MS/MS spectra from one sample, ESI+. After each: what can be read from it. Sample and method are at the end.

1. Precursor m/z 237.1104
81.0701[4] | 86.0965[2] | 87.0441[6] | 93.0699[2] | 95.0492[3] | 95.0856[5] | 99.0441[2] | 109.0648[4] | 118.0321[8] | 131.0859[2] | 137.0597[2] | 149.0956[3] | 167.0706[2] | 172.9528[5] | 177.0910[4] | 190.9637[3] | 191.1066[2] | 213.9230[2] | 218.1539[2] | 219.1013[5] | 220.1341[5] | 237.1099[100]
Neutral losses: H2O to 219.1013. Low-mass fragments fit 95.0856 C7H11+, 93.0699 C7H9+, 87.0441 C4H7O2+, 86.0965 C5H12N+, 81.0701 C6H9+. No confident formula. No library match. It comes off at 1.6 min.

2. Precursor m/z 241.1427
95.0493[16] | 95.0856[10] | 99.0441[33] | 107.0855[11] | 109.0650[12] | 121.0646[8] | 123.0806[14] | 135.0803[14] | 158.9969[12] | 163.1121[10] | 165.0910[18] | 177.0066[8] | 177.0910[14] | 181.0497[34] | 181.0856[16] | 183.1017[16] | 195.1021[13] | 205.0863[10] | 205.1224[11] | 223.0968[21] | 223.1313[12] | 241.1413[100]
Neutral losses: H2O to 223.1313, 2 H2O to 205.1224, C2H6O to 195.1021, C6H10O4 to 95.0856. Low-mass fragments fit 107.0855 C8H11+, 95.0856 C7H11+. No confident formula. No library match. It comes off at 1.6 min.

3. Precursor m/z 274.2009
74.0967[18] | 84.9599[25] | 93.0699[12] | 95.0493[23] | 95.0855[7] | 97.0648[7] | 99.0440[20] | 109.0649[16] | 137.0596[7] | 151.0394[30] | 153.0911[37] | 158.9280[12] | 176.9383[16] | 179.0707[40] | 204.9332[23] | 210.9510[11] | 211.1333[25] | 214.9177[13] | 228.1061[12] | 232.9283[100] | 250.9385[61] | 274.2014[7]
Tentative composition C14H28NO4+. A better scan would help confirm this. Much of the strong signal is not assigned to this ion. It comes off at 1.6 min.

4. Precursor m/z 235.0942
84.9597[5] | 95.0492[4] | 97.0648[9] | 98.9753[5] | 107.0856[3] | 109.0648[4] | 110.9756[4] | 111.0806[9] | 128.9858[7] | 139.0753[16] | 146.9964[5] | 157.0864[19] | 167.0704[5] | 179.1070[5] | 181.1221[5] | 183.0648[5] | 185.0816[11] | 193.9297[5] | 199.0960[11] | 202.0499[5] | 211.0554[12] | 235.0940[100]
Likely formula C11H16O4 ([M+Na]+, ion C11H16NaO4+). A better scan would help confirm this. (p = 0.81). It comes off at 1.6 min.
Fragment ions: 235.0940: precursor; 199.0960: C10H15O4+ (CHNa lost); 185.0816: C9H13O4+ (C2H3Na lost); 183.0648: C9H11O4+ (C2H5Na lost); 167.0704: C9H11O3+ (C2H5NaO lost); 157.0864: C8H13O3+ (C3H3NaO lost); 139.0753: C8H11O2+ (C3H5NaO2 lost); 111.0806: C7H11O+; 109.0648: C7H9O+; 107.0856: C8H11+; 97.0648: C6H9O+; 95.0492: C6H7O+

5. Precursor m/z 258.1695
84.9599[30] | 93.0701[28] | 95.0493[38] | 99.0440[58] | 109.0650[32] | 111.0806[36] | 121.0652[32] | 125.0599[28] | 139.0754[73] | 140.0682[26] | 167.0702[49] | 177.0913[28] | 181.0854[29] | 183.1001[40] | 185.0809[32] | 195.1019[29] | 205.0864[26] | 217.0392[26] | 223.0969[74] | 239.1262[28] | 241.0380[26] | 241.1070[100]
Likely formula C13H20O4 ([M+NH4]+, ion C13H24NO4+). (p = 0.84). It comes off at 1.7 min.
Fragment ions: 195.1019: C11H15O3+ (C2H9NO lost); 185.0809: C9H13O4+ (C4H11N lost); 181.0854: C10H13O3+ (C3H11NO lost); 177.0913: C11H13O2+ (C2H11NO2 lost); 139.0754: C8H11O2+; 125.0599: C7H9O2+; 121.0652: C8H9O+; 111.0806: C7H11O+; 109.0650: C7H9O+; 99.0440: C5H7O2+; 95.0493: C6H7O+; 93.0701: C7H9+

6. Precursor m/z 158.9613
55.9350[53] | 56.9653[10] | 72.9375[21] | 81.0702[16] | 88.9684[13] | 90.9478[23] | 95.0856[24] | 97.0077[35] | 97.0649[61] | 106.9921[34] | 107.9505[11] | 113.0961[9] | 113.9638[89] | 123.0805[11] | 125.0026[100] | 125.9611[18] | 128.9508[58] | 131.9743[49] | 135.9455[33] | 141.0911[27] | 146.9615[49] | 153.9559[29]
Probably not a sample metabolite as such: iron adduct ion, FeC3H5NO3+. (p = 0.97). It comes off at 1.7 min.

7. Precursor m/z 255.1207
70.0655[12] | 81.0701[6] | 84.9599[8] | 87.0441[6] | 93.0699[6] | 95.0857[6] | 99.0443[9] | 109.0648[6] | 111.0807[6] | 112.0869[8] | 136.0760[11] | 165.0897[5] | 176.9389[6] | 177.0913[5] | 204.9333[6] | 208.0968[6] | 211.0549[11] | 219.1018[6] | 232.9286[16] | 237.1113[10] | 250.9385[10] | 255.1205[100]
Neutral losses: H2O to 237.1113. Low-mass fragments fit 95.0857 C7H11+, 93.0699 C7H9+, 87.0441 C4H7O2+, 81.0701 C6H9+, 70.0655 C4H8N+. No confident formula. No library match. It comes off at 1.7 min.

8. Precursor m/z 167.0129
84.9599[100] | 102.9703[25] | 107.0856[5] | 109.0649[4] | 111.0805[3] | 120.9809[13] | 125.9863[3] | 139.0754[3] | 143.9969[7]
Reads as inorganic or metal-containing ion. (p = 0.80). It comes off at 1.7 min.

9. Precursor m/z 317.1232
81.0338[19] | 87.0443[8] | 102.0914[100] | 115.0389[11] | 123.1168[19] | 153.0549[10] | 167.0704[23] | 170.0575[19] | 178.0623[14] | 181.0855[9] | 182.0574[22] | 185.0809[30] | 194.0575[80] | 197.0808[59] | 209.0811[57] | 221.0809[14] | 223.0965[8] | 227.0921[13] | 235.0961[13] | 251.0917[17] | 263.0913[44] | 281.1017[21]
Likely formula C14H20O8 ([M+H]+, ion C14H21O8+). (p = 0.95). It comes off at 1.7 min.
Fragment ions: 281.1017: C14H17O6+ (2 H2O lost); 263.0913: C14H15O5+ (3 H2O lost); 251.0917: C13H15O5+ (CH6O3 lost); 235.0961: C13H15O4+ (CH6O4 lost); 227.0921: C11H15O5+ (C3H6O3 lost); 223.0965: C12H15O4+ (C2H6O4 lost); 221.0809: C12H13O4+ (C2H8O4 lost); 209.0811: C11H13O4+; 197.0808: C10H13O4+; 194.0575: C10H10O4+•; 185.0809: C9H13O4+; 182.0574: C9H10O4+•; 181.0855: C10H13O3+; 178.0623: C10H10O3+•; 170.0575: C8H10O4+•; 167.0704: C9H11O3+; 153.0549: C8H9O3+; 123.1168: C9H15+; 115.0389: C5H7O3+; 87.0443: C4H7O2+; 81.0338: C5H5O+

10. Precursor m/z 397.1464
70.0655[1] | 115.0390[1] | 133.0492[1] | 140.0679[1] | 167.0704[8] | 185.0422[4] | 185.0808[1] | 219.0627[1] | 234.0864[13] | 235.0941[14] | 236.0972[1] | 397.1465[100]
Tentatively Dihydrosyringin, COc1cc(CCCO)cc(OC)c1OC1OC(CO)C(O)C(O)C1O or a related isomer (C17H26O9, [M+Na]+). (p = 0.51). It comes off at 1.7 min.
Fragment ions: 397.1465: precursor; 235.0941: C11H16NaO4+; 234.0864: C11H15NaO4+•; 219.0627: C10H12NaO4+; 185.0808: C9H13O4+; 185.0422: C6H10NaO5+; 167.0704: C9H11O3+; 133.0492: C5H9O4+; 115.0390: C5H7O3+
Chance of each structure for C17H26O9 [M+Na]+: Dihydrosyringin, COc1cc(CCCO)cc(OC)c1OC1OC(CO)C(O)C(O)C1O (0.41); none of these (0.59)

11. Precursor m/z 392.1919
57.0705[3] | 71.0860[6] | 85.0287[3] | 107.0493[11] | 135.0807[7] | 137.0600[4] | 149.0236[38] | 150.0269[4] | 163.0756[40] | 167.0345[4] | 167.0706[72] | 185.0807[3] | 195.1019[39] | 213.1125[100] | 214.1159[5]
Tentatively Dihydrosyringin, COc1cc(CCCO)cc(OC)c1OC1OC(CO)C(O)C(O)C1O or a related isomer (C17H26O9, [M+NH4]+). Class: Organooxygen compounds. (p = 0.62). It comes off at 1.7 min.
Fragment ions: 213.1125: C11H17O4+; 195.1019: C11H15O3+; 167.0706: C9H11O3+; 167.0345: C8H7O4+; 163.0756: C10H11O2+; 149.0236: C8H5O3+; 135.0807: C9H11O+; 107.0493: C7H7O+; 71.0860: C5H11+
Chance of each structure for C17H26O9 [M+NH4]+: Dihydrosyringin, COc1cc(CCCO)cc(OC)c1OC1OC(CO)C(O)C(O)C1O (0.62); none of these (0.38)

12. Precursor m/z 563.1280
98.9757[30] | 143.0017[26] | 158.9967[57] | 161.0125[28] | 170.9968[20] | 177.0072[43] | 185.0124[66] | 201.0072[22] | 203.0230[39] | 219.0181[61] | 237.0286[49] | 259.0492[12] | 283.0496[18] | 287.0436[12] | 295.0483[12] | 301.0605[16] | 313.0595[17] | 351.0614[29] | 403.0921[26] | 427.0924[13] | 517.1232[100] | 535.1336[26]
Neutral losses: CO to 535.1336, CH2O2 to 517.1232. Candidate ion formulas, none certain: C19H33O15P2+ 0.18. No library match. It comes off at 1.7 min.

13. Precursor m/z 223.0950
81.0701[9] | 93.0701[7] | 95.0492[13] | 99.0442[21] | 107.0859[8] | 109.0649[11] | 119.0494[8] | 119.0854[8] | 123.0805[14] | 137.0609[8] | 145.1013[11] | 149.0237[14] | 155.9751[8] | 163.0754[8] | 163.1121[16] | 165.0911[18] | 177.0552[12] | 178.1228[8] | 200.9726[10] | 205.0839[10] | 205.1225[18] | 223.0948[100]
Tentative composition C10H16NaO4+. (p = 0.63). It comes off at 1.8 min.
Fragment ions: 223.0948: precursor; 205.0839: C10H14NaO3+ (H2O lost); 165.0911: C10H13O2+ (H3NaO2 lost); 163.0754: C10H11O2+ (H5NaO2 lost); 137.0609: C8H9O2+ (C2H7NaO2 lost); 119.0854: C9H11+; 119.0494: C8H7O+; 109.0649: C7H9O+; 107.0859: C8H11+; 99.0442: C5H7O2+; 95.0492: C6H7O+; 93.0701: C7H9+; 81.0701: C6H9+

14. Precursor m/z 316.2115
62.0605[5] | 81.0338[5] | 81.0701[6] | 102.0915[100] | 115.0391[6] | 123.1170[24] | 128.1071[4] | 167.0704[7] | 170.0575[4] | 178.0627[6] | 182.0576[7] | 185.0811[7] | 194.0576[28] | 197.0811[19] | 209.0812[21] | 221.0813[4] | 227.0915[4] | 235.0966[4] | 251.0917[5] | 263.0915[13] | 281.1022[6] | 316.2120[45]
Likely formula C16H29NO5 ([M+H]+, ion C16H30NO5+). A better scan would help confirm this. (p = 0.91). It comes off at 1.8 min.
Fragment ions: 316.2120: precursor; 185.0811: C9H13O4+; 167.0704: C9H11O3+; 123.1170: C9H15+; 115.0391: C5H7O3+; 102.0915: C5H12NO+; 81.0701: C6H9+; 81.0338: C5H5O+; 62.0605: C2H8NO+
Chance of each structure for C16H29NO5 [M+H]+: COC(=O)CCC(=O)OCCN1C(C)(C)CC(O)CC1(C)C (0.40); C=C(CC(=O)OC)OOCCN1C(C)(C)CC(O)CC1(C)C (0.04); none of these (0.56)

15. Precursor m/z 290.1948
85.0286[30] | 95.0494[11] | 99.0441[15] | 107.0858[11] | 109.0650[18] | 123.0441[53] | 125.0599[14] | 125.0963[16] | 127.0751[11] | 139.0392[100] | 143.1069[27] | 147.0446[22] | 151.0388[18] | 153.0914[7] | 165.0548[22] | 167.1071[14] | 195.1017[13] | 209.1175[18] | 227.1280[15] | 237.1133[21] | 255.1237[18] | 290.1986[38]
Likely formula C14H24O5 ([M+NH4]+, ion C14H28NO5+). (p = 0.74). It comes off at 1.8 min.
Fragment ions: 290.1986: precursor; 227.1280: C12H19O4+ (C2H9NO lost); 209.1175: C12H17O3+ (C2H11NO2 lost); 195.1017: C11H15O3+ (C3H13NO2 lost); 153.0914: C9H13O2+; 151.0388: C8H7O3+; 147.0446: C9H7O2+; 143.1069: C8H15O2+; 139.0392: C7H7O3+; 127.0751: C7H11O2+; 125.0599: C7H9O2+; 123.0441: C7H7O2+; 109.0650: C7H9O+; 107.0858: C8H11+; 99.0441: C5H7O2+; 95.0494: C6H7O+; 85.0286: C4H5O2+

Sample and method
Sample origin: Homo sapiens
Mass spectrometer: Q Exactive
Sample: material: vagina; method: C18 positive ESI, Q Exactive; extract: ethanol-water (9:1); clinical group: healthy
Data set: Amerindians UrbanizationGradient
